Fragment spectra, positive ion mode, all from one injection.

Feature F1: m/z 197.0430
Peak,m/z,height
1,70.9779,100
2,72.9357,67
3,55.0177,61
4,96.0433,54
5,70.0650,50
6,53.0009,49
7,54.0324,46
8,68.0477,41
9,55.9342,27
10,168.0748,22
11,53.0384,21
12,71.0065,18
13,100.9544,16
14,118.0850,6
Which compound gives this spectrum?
Fragments with one fitting formula: 118.0850 C5H12NO2+, 55.0177 C3H3O+, 54.0324 C3H4N+, 53.0384 C4H5+. No formula scored well. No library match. tR 131 s.

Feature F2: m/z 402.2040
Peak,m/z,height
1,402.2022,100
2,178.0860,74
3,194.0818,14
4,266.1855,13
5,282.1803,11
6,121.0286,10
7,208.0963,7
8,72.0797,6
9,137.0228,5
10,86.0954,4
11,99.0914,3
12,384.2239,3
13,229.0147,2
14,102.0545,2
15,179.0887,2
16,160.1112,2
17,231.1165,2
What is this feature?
Ion formula probably C21H28N3O5+. Likely class: Benzene and substituted derivatives. tR 132 s.
Peaks: 72.0797 = C4H10N+; 86.0954 = C5H12N+; 121.0286 = C7H5O2+; 137.0228 = C7H5O3+; 178.0860 = C10H12NO2+; 194.0818 = C10H12NO3+; 208.0963 = C11H14NO3+; 266.1855 = C14H24N3O2+; 282.1803 = C14H24N3O3+; 402.2022 = precursor

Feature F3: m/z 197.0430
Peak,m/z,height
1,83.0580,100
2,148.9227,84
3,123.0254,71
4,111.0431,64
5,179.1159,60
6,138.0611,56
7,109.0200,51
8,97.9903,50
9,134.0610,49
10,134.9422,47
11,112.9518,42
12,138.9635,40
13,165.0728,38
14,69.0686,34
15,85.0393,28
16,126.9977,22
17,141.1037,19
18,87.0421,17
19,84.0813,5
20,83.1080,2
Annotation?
Ion formula C7H10NaO5+; adduct and structure open. This ion alone may not settle the call. Much of the strong signal is not assigned to this ion. tR 129 s.

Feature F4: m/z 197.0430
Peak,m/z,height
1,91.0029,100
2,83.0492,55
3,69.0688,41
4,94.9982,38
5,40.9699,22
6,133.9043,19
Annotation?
Likely formula C7H10O5 ([M+Na]+, ion C7H10NaO5+). This ion alone may not settle the call. tR 129 s.
Peaks: 69.0688 = C5H9+; 83.0492 = C5H7O+; 91.0029 = C2H3O4+; 94.9982 = CH3O5+

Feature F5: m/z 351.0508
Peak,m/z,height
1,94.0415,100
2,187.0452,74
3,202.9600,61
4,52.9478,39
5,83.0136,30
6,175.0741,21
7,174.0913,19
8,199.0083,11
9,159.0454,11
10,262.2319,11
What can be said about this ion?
Fragments with one fitting formula: 83.0136 C4H3O2+. Tentative formulas, best first: C11H15N2O9S+, score 0.18. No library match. tR 139 s.

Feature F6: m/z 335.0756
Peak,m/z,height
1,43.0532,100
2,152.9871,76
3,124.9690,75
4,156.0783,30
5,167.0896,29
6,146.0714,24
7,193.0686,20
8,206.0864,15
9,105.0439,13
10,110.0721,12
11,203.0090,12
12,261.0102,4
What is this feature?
Ion formula probably C14H16NaO8+. This ion alone may not settle the call. Much of the strong signal is not assigned to this ion. tR 141 s.

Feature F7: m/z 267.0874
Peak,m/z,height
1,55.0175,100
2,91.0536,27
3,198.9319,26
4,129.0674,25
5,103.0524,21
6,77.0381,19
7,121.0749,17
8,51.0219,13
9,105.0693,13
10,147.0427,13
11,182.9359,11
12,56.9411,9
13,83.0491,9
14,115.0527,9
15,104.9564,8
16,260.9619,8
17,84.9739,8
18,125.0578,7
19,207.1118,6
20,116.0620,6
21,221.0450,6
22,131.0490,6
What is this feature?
Ion formula probably C13H15O6+. tR 138 s.
Peaks: 51.0219 = C4H3+; 55.0175 = C3H3O+; 77.0381 = C6H5+; 83.0491 = C5H7O+; 91.0536 = C7H7+; 105.0693 = C8H9+; 115.0527 = C9H7+; 131.0490 = C9H7O+; 147.0427 = C9H7O2+; 221.0450 = C11H9O5+

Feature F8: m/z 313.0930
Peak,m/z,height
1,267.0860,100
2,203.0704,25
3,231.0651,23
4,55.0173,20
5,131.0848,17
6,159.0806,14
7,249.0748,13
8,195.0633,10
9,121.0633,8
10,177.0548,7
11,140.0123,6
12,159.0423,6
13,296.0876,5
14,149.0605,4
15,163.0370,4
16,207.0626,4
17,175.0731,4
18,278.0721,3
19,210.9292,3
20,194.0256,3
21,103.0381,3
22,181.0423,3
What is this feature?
Likely formula C14H16O8 ([M+H]+, ion C14H17O8+). tR 139 s.
Peaks: 55.0173 = C3H3O+; 121.0633 = C8H9O+; 131.0848 = C10H11+; 159.0423 = C10H7O2+; 159.0806 = C11H11O+; 177.0548 = C10H9O3+; 195.0633 = C10H11O4+; 203.0704 = C12H11O3+; 231.0651 = C13H11O4+; 249.0748 = C13H13O5+; 267.0860 = C13H15O6+
Possible structures for C14H16O8 [M+H]+ (probability): 1,3,5,7-Adamantanetetracarboxylic acid, O=C(O)C12CC3(C(=O)O)CC(C(=O)O)(C1)CC(C(=O)O)(C2)C3 0.21; not listed 0.79

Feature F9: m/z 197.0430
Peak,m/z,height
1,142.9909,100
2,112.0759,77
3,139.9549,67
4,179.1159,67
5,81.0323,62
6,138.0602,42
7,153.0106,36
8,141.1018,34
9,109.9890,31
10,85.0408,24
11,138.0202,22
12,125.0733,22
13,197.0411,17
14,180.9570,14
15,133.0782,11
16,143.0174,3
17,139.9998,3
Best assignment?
Ion formula C7H10NaO5+; adduct and structure open. This ion alone may not settle the call. Much of the strong signal is not assigned to this ion. tR 131 s.

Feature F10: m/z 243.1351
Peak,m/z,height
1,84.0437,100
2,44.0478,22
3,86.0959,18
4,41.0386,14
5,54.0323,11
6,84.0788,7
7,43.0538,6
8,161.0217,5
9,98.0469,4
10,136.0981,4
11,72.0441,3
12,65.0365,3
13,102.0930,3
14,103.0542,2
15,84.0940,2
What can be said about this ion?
Ion formula probably C11H19N2O4+. Likely class: Carboxylic acids and derivatives. tR 142 s.
Peaks: 41.0386 = C3H5+; 43.0538 = C3H7+; 84.0437 = C4H6NO+; 86.0959 = C5H12N+
Possible structures (probability): Pyroglutamylleucine, CC(C)CC(NC(=O)C1CCC(=O)N1)C(=O)O as [M+H]+ 0.15; CC(C)CC1NC(=O)C(CCC(=O)O)NC1=O as [M+H]+ 0.04; Glu-Leu, CC(C)CC(NC(=O)C(N)CCC(=O)O)C(=O)O as [M+H-H2O]+ 0.03; not listed 0.78

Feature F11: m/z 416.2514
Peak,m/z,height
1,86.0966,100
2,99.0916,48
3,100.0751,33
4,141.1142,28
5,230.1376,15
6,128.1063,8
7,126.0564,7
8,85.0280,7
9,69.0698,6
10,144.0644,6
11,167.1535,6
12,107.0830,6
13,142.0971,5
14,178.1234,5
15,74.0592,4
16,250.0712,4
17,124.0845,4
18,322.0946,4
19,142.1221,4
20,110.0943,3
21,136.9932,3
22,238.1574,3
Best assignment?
Fragments with one fitting formula: 167.1535 C10H19N2+, 99.0916 C5H11N2+, 86.0966 C5H12N+, 85.0280 C4H5O2+, 69.0698 C5H9+. Often a marker: 86.0966 (leucine or isoleucine immonium); isomers are possible. No formula scored well. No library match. tR 135 s.

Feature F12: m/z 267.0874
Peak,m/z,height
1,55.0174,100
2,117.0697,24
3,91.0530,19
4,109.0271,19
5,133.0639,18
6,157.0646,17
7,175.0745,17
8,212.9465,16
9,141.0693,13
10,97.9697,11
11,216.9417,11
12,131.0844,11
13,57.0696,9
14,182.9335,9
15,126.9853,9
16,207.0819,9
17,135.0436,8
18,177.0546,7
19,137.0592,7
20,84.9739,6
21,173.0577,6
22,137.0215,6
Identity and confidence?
Ion formula probably C13H15O6+. tR 138 s.
Peaks: 55.0174 = C3H3O+; 57.0696 = C4H9+; 91.0530 = C7H7+; 109.0271 = C6H5O2+; 117.0697 = C9H9+; 131.0844 = C10H11+; 133.0639 = C9H9O+; 135.0436 = C8H7O2+; 137.0592 = C8H9O2+; 141.0693 = C11H9+; 157.0646 = C11H9O+; 175.0745 = C11H11O2+; 177.0546 = C10H9O3+

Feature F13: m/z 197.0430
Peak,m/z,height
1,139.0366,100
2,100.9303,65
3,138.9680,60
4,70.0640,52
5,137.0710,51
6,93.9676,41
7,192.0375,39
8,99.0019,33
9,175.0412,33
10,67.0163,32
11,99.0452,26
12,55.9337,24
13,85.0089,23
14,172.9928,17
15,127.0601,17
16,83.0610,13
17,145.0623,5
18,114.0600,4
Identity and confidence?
No formula scored well. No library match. tR 131 s.

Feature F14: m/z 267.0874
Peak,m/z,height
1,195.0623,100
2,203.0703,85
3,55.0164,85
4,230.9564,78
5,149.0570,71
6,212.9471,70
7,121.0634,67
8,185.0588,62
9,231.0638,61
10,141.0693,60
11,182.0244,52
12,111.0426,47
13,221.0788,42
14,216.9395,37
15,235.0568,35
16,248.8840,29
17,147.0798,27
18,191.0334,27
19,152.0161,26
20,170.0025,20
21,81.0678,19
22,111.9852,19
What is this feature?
Ion formula probably C13H15O6+. tR 140 s.

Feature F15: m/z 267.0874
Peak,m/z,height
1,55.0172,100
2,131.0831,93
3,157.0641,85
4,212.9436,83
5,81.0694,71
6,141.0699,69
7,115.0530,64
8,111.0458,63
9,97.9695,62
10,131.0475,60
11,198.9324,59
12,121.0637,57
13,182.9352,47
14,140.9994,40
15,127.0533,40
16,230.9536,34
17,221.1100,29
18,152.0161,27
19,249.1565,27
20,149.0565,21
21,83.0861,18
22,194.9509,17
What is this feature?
Ion formula probably C13H15O6+. Much of the strong signal is not assigned to this ion. tR 140 s.

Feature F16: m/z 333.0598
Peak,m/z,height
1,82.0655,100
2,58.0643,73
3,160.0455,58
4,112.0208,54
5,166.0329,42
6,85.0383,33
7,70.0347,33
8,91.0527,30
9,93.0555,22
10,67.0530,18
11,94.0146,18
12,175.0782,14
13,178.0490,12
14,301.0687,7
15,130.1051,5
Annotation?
Fragments with one fitting formula: 85.0383 C3H5N2O+, 82.0655 C5H8N+, 58.0643 C3H8N+. No formula scored well. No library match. tR 133 s.

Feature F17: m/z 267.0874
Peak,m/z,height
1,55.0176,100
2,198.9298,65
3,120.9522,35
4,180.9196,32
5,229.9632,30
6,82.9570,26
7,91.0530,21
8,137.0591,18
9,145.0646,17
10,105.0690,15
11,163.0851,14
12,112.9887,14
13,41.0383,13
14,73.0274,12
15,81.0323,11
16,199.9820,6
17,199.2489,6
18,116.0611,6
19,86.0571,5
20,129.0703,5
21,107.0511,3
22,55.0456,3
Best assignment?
Ion formula probably C13H15O6+. Much of the strong signal is not assigned to this ion. tR 140 s.

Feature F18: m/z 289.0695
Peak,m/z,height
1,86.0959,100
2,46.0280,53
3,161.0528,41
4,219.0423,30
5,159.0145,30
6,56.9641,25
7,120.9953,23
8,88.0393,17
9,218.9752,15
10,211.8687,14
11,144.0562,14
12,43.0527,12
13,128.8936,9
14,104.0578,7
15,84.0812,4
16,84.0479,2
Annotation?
Fragments with one fitting formula: 88.0393 C3H6NO2+, 86.0959 C5H12N+. Often a marker: 86.0959 (leucine or isoleucine immonium); isomers are possible. No formula scored well. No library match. tR 135 s.

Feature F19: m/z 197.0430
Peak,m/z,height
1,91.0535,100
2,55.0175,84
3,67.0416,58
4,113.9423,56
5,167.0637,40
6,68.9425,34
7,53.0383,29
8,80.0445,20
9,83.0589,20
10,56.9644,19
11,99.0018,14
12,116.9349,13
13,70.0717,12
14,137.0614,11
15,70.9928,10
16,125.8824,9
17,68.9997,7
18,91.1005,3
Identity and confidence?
Ion formula probably C7H10NaO5+. This ion alone may not settle the call. Much of the strong signal is not assigned to this ion. tR 126 s.

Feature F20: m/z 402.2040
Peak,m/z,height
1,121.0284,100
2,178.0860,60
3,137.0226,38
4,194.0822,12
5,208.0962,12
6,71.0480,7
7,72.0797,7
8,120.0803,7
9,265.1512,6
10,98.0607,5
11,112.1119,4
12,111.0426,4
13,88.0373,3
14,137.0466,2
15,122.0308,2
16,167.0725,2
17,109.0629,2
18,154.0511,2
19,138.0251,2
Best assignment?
Ion formula probably C21H28N3O5+. Likely class: Benzene and substituted derivatives. tR 134 s.
Peaks: 71.0480 = C4H7O+; 72.0797 = C4H10N+; 98.0607 = C5H8NO+; 112.1119 = C7H14N+; 120.0803 = C8H10N+; 121.0284 = C7H5O2+; 137.0226 = C7H5O3+; 178.0860 = C10H12NO2+; 194.0822 = C13H10N2+•; 208.0962 = C11H14NO3+

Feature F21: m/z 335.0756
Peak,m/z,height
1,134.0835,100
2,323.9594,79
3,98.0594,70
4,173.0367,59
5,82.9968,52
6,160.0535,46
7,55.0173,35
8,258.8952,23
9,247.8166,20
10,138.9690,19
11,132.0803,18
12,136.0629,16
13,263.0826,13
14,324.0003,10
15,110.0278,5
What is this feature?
Ion formula probably C14H16NaO8+. This ion alone may not settle the call. Much of the strong signal is not assigned to this ion. tR 136 s.

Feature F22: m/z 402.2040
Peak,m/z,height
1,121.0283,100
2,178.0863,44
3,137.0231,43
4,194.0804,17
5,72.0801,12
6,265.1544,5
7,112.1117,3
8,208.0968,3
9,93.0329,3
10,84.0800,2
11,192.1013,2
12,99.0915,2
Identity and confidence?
Ion formula probably C21H28N3O5+. Likely class: Benzene and substituted derivatives. tR 129 s.
Peaks: 72.0801 = C4H10N+; 121.0283 = C7H5O2+; 137.0231 = C7H5O3+; 178.0863 = C10H12NO2+; 194.0804 = C10H12NO3+; 265.1544 = C14H21N2O3+

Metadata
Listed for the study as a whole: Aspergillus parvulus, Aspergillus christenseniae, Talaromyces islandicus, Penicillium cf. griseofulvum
Instrument: 6545 Q-TOF LC/MS
Dataset: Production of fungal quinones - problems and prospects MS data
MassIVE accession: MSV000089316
